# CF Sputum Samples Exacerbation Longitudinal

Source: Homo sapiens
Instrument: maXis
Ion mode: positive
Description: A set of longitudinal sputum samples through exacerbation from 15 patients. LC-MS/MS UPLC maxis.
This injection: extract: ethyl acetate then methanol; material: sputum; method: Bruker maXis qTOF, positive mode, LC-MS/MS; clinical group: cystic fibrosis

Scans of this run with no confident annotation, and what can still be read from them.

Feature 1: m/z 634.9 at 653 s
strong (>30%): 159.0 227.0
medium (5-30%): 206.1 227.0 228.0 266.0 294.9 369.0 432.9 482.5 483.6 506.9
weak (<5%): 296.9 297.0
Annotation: Likely inorganic or metal-containing ion.

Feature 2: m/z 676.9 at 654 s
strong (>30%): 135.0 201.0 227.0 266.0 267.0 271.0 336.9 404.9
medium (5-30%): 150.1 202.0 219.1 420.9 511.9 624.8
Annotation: Likely inorganic or metal-containing ion.

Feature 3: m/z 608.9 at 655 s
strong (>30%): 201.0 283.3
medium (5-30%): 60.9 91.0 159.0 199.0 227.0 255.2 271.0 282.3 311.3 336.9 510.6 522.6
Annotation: Likely inorganic or metal-containing ion.

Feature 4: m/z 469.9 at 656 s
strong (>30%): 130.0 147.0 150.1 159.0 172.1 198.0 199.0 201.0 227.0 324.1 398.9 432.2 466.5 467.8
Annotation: Likely inorganic or metal-containing ion.

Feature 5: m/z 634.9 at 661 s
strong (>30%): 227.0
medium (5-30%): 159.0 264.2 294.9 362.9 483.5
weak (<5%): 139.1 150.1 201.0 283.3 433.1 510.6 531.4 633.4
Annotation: Likely inorganic or metal-containing ion.

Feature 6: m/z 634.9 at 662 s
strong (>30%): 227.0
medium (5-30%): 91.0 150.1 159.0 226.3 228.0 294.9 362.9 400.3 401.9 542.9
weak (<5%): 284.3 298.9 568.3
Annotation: Likely inorganic or metal-containing ion. This scan alone may not settle the call.

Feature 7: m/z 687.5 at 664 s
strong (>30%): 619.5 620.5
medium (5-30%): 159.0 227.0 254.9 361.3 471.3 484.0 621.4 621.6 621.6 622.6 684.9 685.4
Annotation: Likely inorganic or metal-containing ion.

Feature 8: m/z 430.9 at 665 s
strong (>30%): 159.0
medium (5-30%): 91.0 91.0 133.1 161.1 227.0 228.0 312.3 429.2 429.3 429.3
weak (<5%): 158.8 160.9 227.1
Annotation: Likely inorganic or metal-containing ion.

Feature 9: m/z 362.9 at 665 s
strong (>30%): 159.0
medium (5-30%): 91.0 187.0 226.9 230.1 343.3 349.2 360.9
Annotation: Likely inorganic or metal-containing ion.

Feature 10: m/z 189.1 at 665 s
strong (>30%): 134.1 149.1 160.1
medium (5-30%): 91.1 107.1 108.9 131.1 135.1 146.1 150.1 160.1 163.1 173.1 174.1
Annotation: The ion is C12H17N2+. This scan alone may not settle the call.

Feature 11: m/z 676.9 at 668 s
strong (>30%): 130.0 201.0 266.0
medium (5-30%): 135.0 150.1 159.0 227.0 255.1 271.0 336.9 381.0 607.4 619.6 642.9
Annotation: Likely inorganic or metal-containing ion.

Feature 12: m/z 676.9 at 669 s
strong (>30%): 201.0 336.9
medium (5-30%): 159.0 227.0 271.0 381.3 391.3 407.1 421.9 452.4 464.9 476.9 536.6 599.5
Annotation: Likely inorganic or metal-containing ion.

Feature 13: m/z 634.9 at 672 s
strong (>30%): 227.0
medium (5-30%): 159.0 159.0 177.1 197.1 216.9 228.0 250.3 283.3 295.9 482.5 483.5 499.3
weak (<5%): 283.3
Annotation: Likely inorganic or metal-containing ion. This scan alone may not settle the call.

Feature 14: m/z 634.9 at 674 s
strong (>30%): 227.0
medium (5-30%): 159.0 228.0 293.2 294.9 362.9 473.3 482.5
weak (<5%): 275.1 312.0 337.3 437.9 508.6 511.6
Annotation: Likely inorganic or metal-containing ion. This scan alone may not settle the call.

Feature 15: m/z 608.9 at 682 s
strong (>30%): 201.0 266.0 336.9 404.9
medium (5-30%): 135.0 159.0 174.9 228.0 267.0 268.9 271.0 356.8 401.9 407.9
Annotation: Likely inorganic or metal-containing ion.

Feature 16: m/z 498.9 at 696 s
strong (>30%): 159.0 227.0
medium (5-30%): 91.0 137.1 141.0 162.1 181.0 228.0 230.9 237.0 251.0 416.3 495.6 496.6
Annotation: Likely inorganic or metal-containing ion.

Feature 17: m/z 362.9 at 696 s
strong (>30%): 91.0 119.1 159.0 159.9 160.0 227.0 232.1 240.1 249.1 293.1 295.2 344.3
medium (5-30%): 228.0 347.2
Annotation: Likely inorganic or metal-containing ion. This scan alone may not settle the call.

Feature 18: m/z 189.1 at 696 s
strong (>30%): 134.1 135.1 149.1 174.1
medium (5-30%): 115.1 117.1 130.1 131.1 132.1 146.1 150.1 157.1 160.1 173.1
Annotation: The ion is C12H17N2+. This scan alone may not settle the call.

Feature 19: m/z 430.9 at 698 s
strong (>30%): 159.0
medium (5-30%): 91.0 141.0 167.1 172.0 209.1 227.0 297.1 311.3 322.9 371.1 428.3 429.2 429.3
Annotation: Likely inorganic or metal-containing ion.

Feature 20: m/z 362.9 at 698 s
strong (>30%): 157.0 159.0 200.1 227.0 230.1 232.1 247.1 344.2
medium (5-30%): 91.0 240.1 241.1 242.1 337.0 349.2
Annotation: Likely inorganic or metal-containing ion. This scan alone may not settle the call.

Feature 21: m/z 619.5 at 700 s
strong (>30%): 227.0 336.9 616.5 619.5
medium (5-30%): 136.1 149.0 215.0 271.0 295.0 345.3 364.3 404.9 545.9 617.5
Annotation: Likely inorganic or metal-containing ion.

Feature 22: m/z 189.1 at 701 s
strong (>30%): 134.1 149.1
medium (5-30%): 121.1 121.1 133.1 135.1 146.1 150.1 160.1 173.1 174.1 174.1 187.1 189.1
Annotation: Ion C12H17N2+, likely [M+H]+ of C12H16N2; structure open.

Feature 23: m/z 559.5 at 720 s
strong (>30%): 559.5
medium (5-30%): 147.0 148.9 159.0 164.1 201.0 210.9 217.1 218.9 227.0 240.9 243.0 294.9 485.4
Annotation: Likely inorganic or metal-containing ion.

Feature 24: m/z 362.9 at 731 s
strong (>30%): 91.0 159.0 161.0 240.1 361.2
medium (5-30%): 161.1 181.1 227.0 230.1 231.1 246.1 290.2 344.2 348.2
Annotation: Likely inorganic or metal-containing ion. This scan alone may not settle the call.

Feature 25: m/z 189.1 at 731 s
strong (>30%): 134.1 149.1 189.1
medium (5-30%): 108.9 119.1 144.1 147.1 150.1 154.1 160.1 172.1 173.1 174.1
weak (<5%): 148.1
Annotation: Ion C12H17N2+, likely [M+H]+ of C12H16N2; structure open. This scan alone may not settle the call.

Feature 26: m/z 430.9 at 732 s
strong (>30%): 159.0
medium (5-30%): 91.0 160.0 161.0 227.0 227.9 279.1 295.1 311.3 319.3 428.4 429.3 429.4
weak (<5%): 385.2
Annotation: Likely inorganic or metal-containing ion.

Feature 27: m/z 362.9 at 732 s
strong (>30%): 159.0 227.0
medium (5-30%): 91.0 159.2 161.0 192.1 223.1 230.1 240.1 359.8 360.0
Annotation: Likely inorganic or metal-containing ion. This scan alone may not settle the call.

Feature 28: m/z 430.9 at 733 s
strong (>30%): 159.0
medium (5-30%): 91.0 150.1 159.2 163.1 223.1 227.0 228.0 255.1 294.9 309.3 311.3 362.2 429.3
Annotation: Likely inorganic or metal-containing ion.

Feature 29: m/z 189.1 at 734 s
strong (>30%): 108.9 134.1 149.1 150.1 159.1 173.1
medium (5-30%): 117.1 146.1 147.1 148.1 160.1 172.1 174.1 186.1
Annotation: Best ion formula, uncertain: C12H17N2+. This scan alone may not settle the call.
